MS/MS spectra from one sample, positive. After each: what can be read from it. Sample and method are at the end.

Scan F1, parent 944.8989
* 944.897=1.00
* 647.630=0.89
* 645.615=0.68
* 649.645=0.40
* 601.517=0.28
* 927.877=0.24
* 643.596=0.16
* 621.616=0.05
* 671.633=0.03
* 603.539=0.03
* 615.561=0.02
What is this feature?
Ion formula probably C61H118NO5+. Observed at 11.7 min.
Fragment ions: 621.616 = C41H81O3+ | 645.615 = C43H81O3+ | 647.630 = C43H83O3+ | 927.877 = C61H115O5+ loss of NH3 | 944.897 = C61H118NO5+ (precursor)

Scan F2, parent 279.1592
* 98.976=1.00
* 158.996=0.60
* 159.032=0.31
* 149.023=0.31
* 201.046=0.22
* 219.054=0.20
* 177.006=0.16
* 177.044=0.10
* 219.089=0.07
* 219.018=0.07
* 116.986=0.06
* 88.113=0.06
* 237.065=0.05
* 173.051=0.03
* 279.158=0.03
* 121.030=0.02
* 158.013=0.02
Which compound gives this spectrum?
Reads as calcium adduct ion (CaC10H27N2O4+). (p = 0.73). Observed at 11.8 min.

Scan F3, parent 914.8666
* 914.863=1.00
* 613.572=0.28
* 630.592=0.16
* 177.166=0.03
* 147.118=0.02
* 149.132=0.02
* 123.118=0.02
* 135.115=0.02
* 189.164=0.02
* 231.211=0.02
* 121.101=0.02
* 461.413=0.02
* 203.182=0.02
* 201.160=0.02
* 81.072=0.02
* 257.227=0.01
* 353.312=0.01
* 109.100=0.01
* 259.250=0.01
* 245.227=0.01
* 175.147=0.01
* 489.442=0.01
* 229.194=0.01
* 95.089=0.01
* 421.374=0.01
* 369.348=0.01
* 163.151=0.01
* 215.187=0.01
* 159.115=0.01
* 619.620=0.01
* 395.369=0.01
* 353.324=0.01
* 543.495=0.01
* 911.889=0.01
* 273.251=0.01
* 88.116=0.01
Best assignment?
Ion formula probably C63H112NO2+. (p = 0.66). Observed at 11.8 min.
Structure candidates for C63H108O2 [M+NH4]+, most likely first: CCCCCCCCCCCCCCCCCC(=O)OCC=C(C)CCC=C(C)CCC=C(C)CCC=C(C)CCC=C(C)CCC=C(C)CCC=C(C)CCC=C(C)CCC=C(C)C (0.40) | not listed (0.60)
Fragment ions: 109.100 = C8H13+ | 121.101 = C9H13+ | 123.118 = C9H15+ | 147.118 = C11H15+ | 149.132 = C11H17+ | 175.147 = C13H19+ | 189.164 = C14H21+ | 229.194 = C17H25+ | 231.211 = C17H27+ | 245.227 = C18H29+ | 257.227 = C19H29+ | 461.413 = C34H53+ | 613.572 = C45H73+ | 914.863 = C63H112NO2+ (precursor)

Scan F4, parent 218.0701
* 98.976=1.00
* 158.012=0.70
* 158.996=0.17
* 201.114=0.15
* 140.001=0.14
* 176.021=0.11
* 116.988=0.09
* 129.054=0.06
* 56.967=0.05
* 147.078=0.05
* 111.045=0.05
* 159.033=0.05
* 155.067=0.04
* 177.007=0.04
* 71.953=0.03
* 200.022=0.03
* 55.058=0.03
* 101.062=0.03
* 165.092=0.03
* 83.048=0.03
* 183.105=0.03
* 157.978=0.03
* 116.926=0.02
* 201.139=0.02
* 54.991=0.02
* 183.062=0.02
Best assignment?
Reads as calcium adduct ion (CaC7H16NO4+). (p = 0.62). Observed at 11.9 min.

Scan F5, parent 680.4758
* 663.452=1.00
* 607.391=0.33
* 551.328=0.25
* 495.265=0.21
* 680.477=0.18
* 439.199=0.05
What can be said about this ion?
Likely Tris(2,4-di-tert-butylphenyl)phosphate, CC(C)(C)c1ccc(OP(=O)(Oc2ccc(C(C)(C)C)cc2C(C)(C)C)Oc2ccc(C(C)(C)C)cc2C(C)(C)C)c(C(C)(C)C)c1 or a close isomer (C42H63O4P, [M+NH4]+). Class: Organic phosphoric acids and derivatives. (p = 0.78). Observed at 12.9 min.
Structure candidates for C42H63O4P [M+NH4]+, most likely first: Tris(2,4-di-tert-butylphenyl)phosphate, CC(C)(C)c1ccc(OP(=O)(Oc2ccc(C(C)(C)C)cc2C(C)(C)C)Oc2ccc(C(C)(C)C)cc2C(C)(C)C)c(C(C)(C)C)c1 (0.36) | tris(3,5-ditert-butylphenyl) phosphate, CC(C)(C)c1cc(OP(=O)(Oc2cc(C(C)(C)C)cc(C(C)(C)C)c2)Oc2cc(C(C)(C)C)cc(C(C)(C)C)c2)cc(C(C)(C)C)c1 (0.04) | not listed (0.60)
Fragment ions: 495.265 = C30H40O4P+ loss of C12H27N | 551.328 = C34H48O4P+ loss of C8H19N | 607.391 = C38H56O4P+ loss of C4H11N | 663.452 = C42H64O4P+ loss of NH3 | 680.477 = C42H67NO4P+ (precursor)

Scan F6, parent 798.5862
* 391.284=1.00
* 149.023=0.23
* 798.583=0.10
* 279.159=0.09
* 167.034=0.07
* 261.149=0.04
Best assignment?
Ion formula probably C48H80NO8+. Another ion of the same compound would help confirm this. (p = 0.74). Observed at 15.3 min.
Fragment ions: 149.023 = C8H5O3+ | 167.034 = C8H7O4+ | 261.149 = C16H21O3+ | 279.159 = C16H23O4+ | 391.284 = C24H39O4+ | 798.583 = C48H80NO8+ (precursor)

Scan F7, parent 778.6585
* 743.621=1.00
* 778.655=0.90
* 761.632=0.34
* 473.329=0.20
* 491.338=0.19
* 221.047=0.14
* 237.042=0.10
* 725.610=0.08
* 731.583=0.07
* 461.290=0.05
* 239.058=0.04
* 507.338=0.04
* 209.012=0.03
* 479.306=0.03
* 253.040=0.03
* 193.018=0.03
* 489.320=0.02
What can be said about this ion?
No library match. No formula scored well. Losses from the precursor: NH3 to 761.632, H2O + NH3 to 743.621. Observed at 17.1 min.

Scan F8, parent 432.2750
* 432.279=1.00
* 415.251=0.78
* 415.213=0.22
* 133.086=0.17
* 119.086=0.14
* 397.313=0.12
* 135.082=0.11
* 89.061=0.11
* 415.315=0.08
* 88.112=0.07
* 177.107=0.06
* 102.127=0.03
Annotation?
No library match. Candidate ion formulas, none certain: C25H38NO5+ (score 0.73, explains 67%); C22H42NO5S+ (score 0.13, explains 67%). Assuming C25H38NO5+: fragments: 415.251 C25H35O5+, 135.082 C9H11O+, 119.086 C9H11+. Losses from the precursor: NH3 to 415.251. Observed at 17.4 min.

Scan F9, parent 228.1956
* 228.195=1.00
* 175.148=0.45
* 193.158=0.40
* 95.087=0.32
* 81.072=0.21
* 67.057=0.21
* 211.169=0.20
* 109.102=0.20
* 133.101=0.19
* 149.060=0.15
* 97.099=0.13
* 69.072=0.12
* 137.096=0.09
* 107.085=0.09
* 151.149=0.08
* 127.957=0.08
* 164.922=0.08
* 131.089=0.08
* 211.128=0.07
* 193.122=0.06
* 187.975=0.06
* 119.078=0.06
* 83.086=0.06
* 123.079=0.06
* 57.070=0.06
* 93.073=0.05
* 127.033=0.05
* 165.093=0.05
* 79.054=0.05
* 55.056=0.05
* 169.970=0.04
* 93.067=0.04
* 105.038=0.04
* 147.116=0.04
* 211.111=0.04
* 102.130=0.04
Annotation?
Composition C13H26NO2+; not identified further. This scan alone may not settle the call. Observed at 17.9 min.

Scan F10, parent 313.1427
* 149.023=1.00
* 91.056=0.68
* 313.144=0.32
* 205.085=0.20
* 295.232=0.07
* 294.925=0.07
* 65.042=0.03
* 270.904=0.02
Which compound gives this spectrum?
Likely Benzyl butyl phthalate, CCCCOC(=O)c1ccccc1C(=O)OCc1ccccc1 or a close isomer (C19H20O4, [M+H]+). Class: Benzene and substituted derivatives. This scan alone may not settle the call. (p = 0.80). Observed at 18.0 min.
Structure candidates for C19H20O4 [M+H]+, most likely first: Benzyl butyl phthalate, CCCCOC(=O)c1ccccc1C(=O)OCc1ccccc1 (0.80) | not listed (0.20)
Fragment ions: 149.023 = C8H5O3+ loss of C11H16O | 205.085 = C12H13O3+ loss of C7H8O | 313.144 = C19H21O4+ (precursor)

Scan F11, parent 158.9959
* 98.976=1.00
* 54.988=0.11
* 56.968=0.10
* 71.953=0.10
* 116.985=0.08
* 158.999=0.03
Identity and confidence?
Reads as inorganic or metal-containing ion. (p = 0.80). Observed at 18.1 min.

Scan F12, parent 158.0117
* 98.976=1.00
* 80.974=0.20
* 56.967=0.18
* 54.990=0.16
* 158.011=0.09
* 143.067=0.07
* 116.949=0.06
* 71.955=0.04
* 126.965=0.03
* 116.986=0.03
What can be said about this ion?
Reads as inorganic or metal-containing ion. (p = 0.80). Observed at 18.2 min.

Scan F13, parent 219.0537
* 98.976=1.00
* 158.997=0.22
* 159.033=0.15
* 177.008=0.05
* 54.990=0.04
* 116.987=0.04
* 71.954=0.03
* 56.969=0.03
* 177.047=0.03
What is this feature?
Reads as metal adduct ion. (p = 0.60). Observed at 18.2 min.

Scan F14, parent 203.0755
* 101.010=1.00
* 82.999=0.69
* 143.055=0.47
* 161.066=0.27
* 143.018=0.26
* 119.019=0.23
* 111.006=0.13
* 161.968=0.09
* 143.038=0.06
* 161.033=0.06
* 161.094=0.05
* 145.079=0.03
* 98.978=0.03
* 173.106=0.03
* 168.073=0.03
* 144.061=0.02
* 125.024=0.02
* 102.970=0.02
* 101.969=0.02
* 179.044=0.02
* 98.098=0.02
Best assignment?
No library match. No formula scored well. Losses from the precursor: C2H2O to 161.066, C2H4O2 to 143.055. Observed at 18.3 min.

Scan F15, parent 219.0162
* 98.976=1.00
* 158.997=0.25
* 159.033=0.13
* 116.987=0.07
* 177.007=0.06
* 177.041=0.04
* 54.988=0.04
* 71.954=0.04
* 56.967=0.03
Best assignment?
Reads as metal adduct ion. (p = 0.66). Observed at 18.4 min.

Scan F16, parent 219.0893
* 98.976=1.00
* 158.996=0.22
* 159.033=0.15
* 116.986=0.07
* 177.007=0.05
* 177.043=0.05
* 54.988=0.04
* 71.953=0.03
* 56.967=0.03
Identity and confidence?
Reads as metal adduct ion. (p = 0.71). Observed at 18.6 min.

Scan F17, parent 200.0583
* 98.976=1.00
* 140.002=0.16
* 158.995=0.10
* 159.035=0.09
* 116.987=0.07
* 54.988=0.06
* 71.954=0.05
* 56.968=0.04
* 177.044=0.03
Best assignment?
Reads as calcium adduct ion (CaC7H14NO3+). (p = 0.58). Observed at 18.6 min.

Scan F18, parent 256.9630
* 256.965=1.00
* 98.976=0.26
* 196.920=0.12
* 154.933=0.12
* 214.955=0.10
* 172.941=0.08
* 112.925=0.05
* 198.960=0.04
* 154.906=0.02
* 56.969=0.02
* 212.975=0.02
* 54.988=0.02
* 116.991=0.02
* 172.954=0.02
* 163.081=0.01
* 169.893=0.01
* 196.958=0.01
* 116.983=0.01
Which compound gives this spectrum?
Reads as inorganic or metal-containing ion. (p = 0.80). Observed at 18.6 min.

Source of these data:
Run type: pooled QC
Title: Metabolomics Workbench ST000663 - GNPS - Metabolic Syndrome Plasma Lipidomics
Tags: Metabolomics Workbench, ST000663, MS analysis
